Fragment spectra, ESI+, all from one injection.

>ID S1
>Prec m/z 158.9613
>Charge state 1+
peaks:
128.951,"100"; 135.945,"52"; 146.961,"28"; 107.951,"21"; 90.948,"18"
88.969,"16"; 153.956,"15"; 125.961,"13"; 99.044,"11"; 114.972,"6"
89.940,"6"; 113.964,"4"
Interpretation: Reads as inorganic or metal-containing ion. Confidence 0.80. Retention time: 1.7 min.

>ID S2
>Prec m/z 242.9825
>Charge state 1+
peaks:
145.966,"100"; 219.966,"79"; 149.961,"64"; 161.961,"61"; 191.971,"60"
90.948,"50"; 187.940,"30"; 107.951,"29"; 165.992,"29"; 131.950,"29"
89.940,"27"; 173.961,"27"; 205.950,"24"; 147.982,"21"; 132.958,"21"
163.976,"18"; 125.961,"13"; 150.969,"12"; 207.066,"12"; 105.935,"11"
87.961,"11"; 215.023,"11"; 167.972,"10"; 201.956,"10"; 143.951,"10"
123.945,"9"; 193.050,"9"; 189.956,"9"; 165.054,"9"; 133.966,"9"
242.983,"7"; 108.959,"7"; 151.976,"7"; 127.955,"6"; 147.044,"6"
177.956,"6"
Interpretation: Reads as inorganic or metal-containing ion. Confidence 0.80. Retention time: 1.7 min.

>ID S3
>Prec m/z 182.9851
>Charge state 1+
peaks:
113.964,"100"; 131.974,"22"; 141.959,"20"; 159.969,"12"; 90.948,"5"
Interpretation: Reads as inorganic or metal-containing ion. Confidence 0.80. Retention time: 1.7 min.

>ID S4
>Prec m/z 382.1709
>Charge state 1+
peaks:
220.118,"100" C9H18NO5+ (C6H10O5 lost); 90.055,"43" C3H8NO2+; 202.107,"29" C9H16NO4+ (C6H12O6 lost); 184.097,"15" C9H14NO3+ (C6H14O7 lost); 116.034,"7" C4H6NO3+
140.068,"6"; 124.076,"5" C7H10NO+
Interpretation: [M+H]+ of C15H27NO10; a weak lead is CC(C)(COC1OC(CO)C(O)C(O)C1O)C(O)C(=O)NCCC(=O)O or something close to it. Likely class: Fatty Acyls. Confidence 0.68. Retention time: 1.7 min.
Candidates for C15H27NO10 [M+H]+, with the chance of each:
  CC(C)(COC1OC(CO)C(O)C(O)C1O)C(O)C(=O)NCCC(=O)O 0.23
  something else 0.77

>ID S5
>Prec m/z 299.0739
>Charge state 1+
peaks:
299.074,"100" precursor; 281.063,"65" C11H14NaO7+ (H2O lost); 235.057,"15" C10H12NaO5+ (CH2O2 + H2O lost); 179.032,"9" C7H8NaO4+ (C4H8O4 lost); 263.051,"5"
166.963,"4"; 267.046,"3"; 270.975,"3"; 228.074,"3"; 174.114,"3"
248.968,"3"; 184.975,"3"
Interpretation: Best ion formula, uncertain: C11H16NaO8+. Confidence 0.79. Retention time: 1.7 min.

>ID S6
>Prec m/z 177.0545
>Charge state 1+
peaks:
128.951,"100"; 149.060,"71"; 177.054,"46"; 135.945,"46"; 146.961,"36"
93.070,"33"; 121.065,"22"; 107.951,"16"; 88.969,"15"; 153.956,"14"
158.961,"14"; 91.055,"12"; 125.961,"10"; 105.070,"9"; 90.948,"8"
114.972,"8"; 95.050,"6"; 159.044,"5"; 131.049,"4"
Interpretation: Best ion formula, uncertain: C10H9O3+. Much of the strong signal is not assigned to this ion. Retention time: 1.7 min.

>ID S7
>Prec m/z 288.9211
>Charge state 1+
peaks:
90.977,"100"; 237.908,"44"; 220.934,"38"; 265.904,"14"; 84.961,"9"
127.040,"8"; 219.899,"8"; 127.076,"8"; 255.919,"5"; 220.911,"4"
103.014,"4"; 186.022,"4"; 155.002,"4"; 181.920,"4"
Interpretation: Reads as inorganic or metal-containing ion. Confidence 0.80. Retention time: 1.7 min.

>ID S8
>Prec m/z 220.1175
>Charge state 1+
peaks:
90.055,"100" C3H8NO2+ (C6H10O3 lost); 202.107,"49" C9H16NO4+ (H2O lost); 220.117,"48" precursor; 184.097,"36" C9H14NO3+ (2 H2O lost); 116.034,"21" C4H6NO3+ (C5H12O2 lost)
124.076,"18" C7H10NO+ (C2H8O4 lost); 135.044,"12" C8H7O2+ (CH11NO3 lost); 98.024,"11" C4H4NO2+ (C5H14O3 lost); 125.019,"11"; 145.966,"11"
103.076,"9" C5H11O2+ (C4H7NO3 lost); 142.086,"7" C7H12NO2+ (C2H6O3 lost); 178.993,"7"; 85.065,"7" C5H9O+ (C4H9NO4 lost); 90.948,"7"
149.961,"6"; 150.998,"6"; 161.961,"6"; 160.075,"5"; 191.972,"5"
95.049,"5" C6H7O+ (C3H11NO4 lost); 173.962,"4"
Interpretation: [M+H]+ of C9H17NO5, probably pantothenic acid, CC(C)(CO)C(O)C(=O)NCCC(=O)O. Likely class: Organooxygen compounds. Confidence 0.90. Retention time: 1.7 min.
Candidates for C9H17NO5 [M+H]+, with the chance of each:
  pantothenic acid, CC(C)(CO)C(O)C(=O)NCCC(=O)O 0.90
  something else 0.10

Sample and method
Species: Stachytarpheta cayennensis
MS platform: Q Exactive
Run details: extract: methanol-water (4:1); method: C18 reverse phase, positive mode, Q Exactive; latitude and longitude as deposited: 21.64 N, 158.05 W; material: plant
Title: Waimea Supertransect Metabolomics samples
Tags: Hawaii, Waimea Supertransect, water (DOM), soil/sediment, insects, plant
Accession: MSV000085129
